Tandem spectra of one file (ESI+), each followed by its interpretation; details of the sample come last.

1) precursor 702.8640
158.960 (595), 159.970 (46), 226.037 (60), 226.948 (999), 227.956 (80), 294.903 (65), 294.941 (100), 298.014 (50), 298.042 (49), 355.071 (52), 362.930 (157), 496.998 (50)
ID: Likely salt cluster ion: C7H14O21P2Na9+. A better scan would help confirm this. Estimated probability 0.57. Eluted at 11.7 min.

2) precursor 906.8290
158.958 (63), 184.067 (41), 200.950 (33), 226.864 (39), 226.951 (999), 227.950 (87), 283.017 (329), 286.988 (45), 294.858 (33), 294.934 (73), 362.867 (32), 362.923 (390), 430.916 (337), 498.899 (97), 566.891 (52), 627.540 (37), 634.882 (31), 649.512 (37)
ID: Likely salt cluster ion: C13H13O26Na14+. Estimated probability 0.90. Eluted at 12.3 min.

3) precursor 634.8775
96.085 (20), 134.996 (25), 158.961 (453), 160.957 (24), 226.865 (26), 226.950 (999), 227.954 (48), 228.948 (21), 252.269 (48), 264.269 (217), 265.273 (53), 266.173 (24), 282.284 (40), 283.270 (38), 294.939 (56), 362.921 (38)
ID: Reads as inorganic or metal-containing ion. Estimated probability 0.80. Eluted at 12.1 min.

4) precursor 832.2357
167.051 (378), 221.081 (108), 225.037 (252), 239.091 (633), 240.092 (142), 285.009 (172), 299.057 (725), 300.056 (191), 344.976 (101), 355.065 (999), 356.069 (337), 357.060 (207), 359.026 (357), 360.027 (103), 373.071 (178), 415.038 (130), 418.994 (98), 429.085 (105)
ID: Reads as siloxane background ion. Estimated probability 0.95. Eluted at 12.0 min.

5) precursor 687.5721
161.122 (47), 173.104 (51), 176.054 (47), 189.147 (46, C10H21O3+), 319.127 (48), 319.157 (81), 319.222 (999, C18H32NaO3+), 320.221 (219), 349.217 (49), 356.066 (46), 685.373 (64), 685.436 (479), 685.545 (49), 687.569 (369, C45H76NaO3+ (precursor))
ID: Likely the lipid CE 18:2;O (C45H76O3, [M+Na]+). Estimated probability 0.77. Eluted at 11.6 min.

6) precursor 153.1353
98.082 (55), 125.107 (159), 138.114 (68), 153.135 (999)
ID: Ion formula probably C7H18N2Na+. A better scan would help confirm this. Eluted at 11.6 min.

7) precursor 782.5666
146.977 (999), 158.963 (67), 164.988 (119), 184.066 (291), 207.992 (224), 226.948 (232), 265.240 (63), 577.440 (62), 577.514 (295), 578.513 (169), 597.478 (59), 599.497 (483), 600.501 (203), 601.508 (58), 723.489 (338, C39H73NaO8P+), 724.494 (137), 725.504 (62, C39H75NaO8P+), 782.566 (310, C42H82NNaO8P+ (precursor))
ID: Ion formula probably C42H82NNaO8P+. Likely class: Glycerophospholipids. Estimated probability 0.76. Eluted at 12.2 min.

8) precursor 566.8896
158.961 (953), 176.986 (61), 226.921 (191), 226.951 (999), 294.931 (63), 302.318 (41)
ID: Likely salt cluster ion: C8O8F12Na5+. Estimated probability 0.86. Eluted at 11.8 min.

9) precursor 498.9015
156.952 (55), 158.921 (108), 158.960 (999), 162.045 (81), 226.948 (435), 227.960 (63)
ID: Reads as inorganic or metal-containing ion. Estimated probability 0.80. Eluted at 11.8 min.

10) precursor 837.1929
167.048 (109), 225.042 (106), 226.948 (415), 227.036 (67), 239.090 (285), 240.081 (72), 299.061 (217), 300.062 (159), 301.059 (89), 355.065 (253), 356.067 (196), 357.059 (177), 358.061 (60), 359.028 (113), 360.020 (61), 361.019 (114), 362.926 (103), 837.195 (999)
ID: Reads as siloxane background ion. Estimated probability 0.95. Eluted at 12.0 min.

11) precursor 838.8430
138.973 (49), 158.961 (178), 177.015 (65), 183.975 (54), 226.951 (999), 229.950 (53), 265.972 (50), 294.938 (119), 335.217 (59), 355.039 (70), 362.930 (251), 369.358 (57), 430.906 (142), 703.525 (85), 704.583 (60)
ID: Likely salt cluster ion: C12H8O20F6Na11+. A better scan would help confirm this. Estimated probability 0.72. Eluted at 11.9 min.

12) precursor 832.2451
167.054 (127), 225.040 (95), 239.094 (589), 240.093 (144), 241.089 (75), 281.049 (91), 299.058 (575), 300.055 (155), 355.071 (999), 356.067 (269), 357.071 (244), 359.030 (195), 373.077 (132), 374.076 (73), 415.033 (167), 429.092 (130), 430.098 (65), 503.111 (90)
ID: Reads as siloxane background ion. Estimated probability 0.95. Eluted at 11.9 min.

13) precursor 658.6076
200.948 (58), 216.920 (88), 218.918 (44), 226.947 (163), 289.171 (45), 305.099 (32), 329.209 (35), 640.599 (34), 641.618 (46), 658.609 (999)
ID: Ion formula probably C43H80NO3+. A better scan would help confirm this. Eluted at 12.1 min.

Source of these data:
Source given for the study: animalia
Instrument: maXis
Preparation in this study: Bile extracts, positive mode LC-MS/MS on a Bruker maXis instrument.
Method: positive mode LC-MS/MS, maXis
Material: bile
Study: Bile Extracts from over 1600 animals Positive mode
